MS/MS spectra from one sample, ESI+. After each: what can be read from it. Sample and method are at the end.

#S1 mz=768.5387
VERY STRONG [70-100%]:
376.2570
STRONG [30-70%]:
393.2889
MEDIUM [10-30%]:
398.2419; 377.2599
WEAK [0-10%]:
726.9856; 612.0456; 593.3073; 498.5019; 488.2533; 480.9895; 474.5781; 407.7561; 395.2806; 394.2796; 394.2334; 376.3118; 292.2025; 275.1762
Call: Best ion formula, uncertain: C42H70N7O6+. This ion alone may not settle the call. Estimated probability 0.74. RT = 297 s.
Peak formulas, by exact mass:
  393.2889 C26H37N2O+

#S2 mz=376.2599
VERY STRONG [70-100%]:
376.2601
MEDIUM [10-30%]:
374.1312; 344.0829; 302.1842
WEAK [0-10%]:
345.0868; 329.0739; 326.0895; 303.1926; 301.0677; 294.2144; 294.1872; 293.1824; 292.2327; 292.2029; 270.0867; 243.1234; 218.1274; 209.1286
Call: C21H34N3O3+; most likely C21H33N3O3 as [M+H]+. No structure assigned. RT = 298 s

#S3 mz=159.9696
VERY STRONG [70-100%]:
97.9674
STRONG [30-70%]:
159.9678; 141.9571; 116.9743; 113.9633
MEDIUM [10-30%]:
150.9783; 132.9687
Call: Likely inorganic or metal-containing ion. This scan alone may not settle the call. Estimated probability 0.69. RT = 300 s

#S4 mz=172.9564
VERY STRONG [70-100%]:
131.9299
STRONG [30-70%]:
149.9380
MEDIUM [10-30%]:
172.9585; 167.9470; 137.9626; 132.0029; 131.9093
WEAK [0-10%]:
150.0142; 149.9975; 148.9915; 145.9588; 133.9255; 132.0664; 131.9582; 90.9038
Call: Likely inorganic or metal-containing ion. Estimated probability 0.80. RT = 302 s

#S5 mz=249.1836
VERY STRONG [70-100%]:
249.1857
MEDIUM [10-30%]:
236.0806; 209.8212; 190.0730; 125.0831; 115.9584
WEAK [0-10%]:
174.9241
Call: Best ion formula, uncertain: C16H25O2+. This scan alone may not settle the call. RT = 308 s

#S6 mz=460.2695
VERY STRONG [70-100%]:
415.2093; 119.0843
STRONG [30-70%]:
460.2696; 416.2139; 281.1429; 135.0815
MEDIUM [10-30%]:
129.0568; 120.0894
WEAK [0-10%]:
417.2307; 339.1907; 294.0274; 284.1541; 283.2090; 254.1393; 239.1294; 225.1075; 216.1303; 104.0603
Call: Best ion formula, uncertain: C27H34N5O2+. This scan alone may not settle the call. RT = 310 s

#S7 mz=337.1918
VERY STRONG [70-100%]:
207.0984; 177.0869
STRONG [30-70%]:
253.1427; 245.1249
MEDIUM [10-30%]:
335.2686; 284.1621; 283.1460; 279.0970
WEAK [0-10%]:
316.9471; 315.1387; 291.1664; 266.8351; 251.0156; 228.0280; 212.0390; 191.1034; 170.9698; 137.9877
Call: Best ion formula, uncertain: C21H25N2O2+. Much of the strong signal is not assigned to this ion. RT = 311 s

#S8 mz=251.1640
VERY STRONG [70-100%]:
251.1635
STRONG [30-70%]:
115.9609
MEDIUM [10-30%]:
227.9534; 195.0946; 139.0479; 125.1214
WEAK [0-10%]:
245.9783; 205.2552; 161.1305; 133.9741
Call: Best ion formula, uncertain: C15H23O3+. This scan alone may not settle the call. RT = 314 s

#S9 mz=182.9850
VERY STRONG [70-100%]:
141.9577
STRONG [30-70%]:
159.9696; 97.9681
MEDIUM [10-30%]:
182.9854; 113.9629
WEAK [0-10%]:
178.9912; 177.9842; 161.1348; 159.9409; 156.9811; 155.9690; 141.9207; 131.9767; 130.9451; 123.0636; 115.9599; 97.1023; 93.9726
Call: Likely inorganic or metal-containing ion. Estimated probability 0.80. RT = 322 s

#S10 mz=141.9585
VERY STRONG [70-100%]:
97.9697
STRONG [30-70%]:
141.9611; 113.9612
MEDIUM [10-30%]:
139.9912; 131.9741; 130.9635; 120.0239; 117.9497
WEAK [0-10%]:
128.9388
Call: Likely inorganic or metal-containing ion. Estimated probability 0.80. RT = 324 s

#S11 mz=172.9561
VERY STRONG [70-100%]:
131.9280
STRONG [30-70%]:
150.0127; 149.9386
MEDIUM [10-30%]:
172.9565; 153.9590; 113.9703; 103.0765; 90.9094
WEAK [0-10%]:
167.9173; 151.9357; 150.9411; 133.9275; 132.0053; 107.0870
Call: Likely inorganic or metal-containing ion. Estimated probability 0.80. RT = 327 s

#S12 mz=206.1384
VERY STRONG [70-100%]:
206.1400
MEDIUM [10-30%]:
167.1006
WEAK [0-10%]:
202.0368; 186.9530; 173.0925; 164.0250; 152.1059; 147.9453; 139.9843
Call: Ion formula C9H20NO4+; adduct and structure open. This scan alone may not settle the call. RT = 328 s

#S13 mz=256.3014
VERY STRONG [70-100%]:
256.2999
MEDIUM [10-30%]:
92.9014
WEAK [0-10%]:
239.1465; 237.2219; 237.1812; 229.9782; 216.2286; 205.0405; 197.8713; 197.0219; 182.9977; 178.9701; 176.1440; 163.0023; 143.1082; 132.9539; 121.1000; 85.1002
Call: Best ion formula, uncertain: C17H38N+. This scan alone may not settle the call. RT = 329 s

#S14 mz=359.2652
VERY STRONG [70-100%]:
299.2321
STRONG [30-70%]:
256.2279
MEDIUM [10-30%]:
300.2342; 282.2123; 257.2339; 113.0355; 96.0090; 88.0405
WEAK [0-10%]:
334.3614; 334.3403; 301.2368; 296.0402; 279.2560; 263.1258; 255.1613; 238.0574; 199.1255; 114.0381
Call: Tentative formulas, best first: C17H35N4O4+ 0.17. Small ions: 96.0090 C4H2NO2+. RT = 335 s

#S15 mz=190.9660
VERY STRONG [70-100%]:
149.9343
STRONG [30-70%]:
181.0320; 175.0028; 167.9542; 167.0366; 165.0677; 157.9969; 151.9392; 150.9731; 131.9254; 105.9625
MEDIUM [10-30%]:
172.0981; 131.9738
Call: Likely inorganic or metal-containing ion. This scan alone may not settle the call. Estimated probability 0.73. RT = 341 s

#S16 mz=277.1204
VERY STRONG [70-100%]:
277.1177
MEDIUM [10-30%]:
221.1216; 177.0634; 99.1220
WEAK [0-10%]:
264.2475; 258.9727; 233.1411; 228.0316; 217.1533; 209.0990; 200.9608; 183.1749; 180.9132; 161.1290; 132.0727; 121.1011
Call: Best ion formula, uncertain: C17H18NaO2+. This ion alone may not settle the call. RT = 343 s

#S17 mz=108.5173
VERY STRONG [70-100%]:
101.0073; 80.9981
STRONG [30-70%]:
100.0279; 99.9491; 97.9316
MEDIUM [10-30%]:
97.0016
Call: Likely inorganic or metal-containing ion. This scan alone may not settle the call. Estimated probability 0.67. RT = 345 s

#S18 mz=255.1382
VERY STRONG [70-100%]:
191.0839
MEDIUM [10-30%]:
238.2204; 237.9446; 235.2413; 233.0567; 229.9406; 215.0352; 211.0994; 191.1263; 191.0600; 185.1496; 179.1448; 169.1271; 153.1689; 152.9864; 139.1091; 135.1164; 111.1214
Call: Best ion formula, uncertain: C17H19O2+. This scan alone may not settle the call. Much of the strong signal is not assigned to this ion. RT = 345 s

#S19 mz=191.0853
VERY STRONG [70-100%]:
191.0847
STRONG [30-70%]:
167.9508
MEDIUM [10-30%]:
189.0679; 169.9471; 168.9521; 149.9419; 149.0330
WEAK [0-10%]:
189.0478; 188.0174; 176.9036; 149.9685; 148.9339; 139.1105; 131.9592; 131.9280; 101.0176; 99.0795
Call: Best ion formula, uncertain: C15H11+. This scan alone may not settle the call. Much of the strong signal is not assigned to this ion. RT = 346 s

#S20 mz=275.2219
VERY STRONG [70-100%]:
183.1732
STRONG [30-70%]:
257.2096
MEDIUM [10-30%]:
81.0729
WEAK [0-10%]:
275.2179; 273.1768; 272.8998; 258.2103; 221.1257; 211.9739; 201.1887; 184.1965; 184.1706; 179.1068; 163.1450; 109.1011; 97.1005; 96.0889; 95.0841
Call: [M+H]+ of MG 12:0, C15H30O4. This scan alone may not settle the call. Estimated probability 0.93. RT = 347 s.
Peak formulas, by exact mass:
  257.2096 C15H29O3+ (loss of H2O)
  183.1732 C12H23O+ (loss of C3H8O3)
  109.1011 C8H13+
  97.1005 C7H13+

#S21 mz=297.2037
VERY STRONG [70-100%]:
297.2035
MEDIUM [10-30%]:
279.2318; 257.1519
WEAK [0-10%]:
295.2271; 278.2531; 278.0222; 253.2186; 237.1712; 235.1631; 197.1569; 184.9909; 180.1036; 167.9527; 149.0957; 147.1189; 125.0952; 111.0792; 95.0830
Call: Ion formula C15H30NaO4+; adduct and structure open. This ion alone may not settle the call. RT = 347 s

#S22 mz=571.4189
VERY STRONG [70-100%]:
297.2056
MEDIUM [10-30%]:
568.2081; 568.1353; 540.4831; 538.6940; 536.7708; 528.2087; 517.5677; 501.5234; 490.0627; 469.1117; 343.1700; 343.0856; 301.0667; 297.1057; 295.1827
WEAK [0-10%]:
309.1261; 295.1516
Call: Best ion formula, uncertain: C30H60NaO8+. This ion alone may not settle the call. Much of the strong signal is not assigned to this ion. RT = 349 s

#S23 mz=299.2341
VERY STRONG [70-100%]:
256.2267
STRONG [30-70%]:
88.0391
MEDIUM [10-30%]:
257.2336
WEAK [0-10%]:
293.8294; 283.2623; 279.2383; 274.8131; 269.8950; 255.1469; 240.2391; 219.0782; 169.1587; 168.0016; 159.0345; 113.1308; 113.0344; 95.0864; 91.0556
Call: Tentative formulas, best first: C16H31N2O3+ 0.39. Precursor loses HNCO to 256.2267. Small ions: 113.0344 C4H5N2O2+, 88.0391 C3H6NO2+. RT = 351 s

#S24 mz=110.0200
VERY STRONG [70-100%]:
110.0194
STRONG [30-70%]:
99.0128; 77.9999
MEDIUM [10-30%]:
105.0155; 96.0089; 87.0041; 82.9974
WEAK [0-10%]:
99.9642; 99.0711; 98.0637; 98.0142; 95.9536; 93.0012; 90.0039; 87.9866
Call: Reads as magnesium adduct ion (MgC2H7O2Na+). This scan alone may not settle the call. Estimated probability 0.76. RT = 353 s

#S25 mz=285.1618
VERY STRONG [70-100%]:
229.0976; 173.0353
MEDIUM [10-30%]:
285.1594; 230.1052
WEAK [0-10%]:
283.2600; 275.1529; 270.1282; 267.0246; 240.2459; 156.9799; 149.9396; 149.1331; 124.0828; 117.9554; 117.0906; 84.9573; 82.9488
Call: Best ion formula, uncertain: C15H26O3P+. This scan alone may not settle the call. Estimated probability 0.72. RT = 353 s.
Peak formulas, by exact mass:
  285.1594 C15H26O3P+ (precursor)
  229.0976 C11H18O3P+ (loss of C4H8)
  173.0353 C7H10O3P+

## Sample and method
Organism or sample type: Homo sapiens
Acquired on: maXis
Run details: method: C18 reverse phase, ESI positive, maXis; clinical group: severe dental caries; material: saliva; dentition stage: Mixed; extract: methanol-water (4:1)
Project: Children Saliva
Tags: Saliva Childhood Caries Health
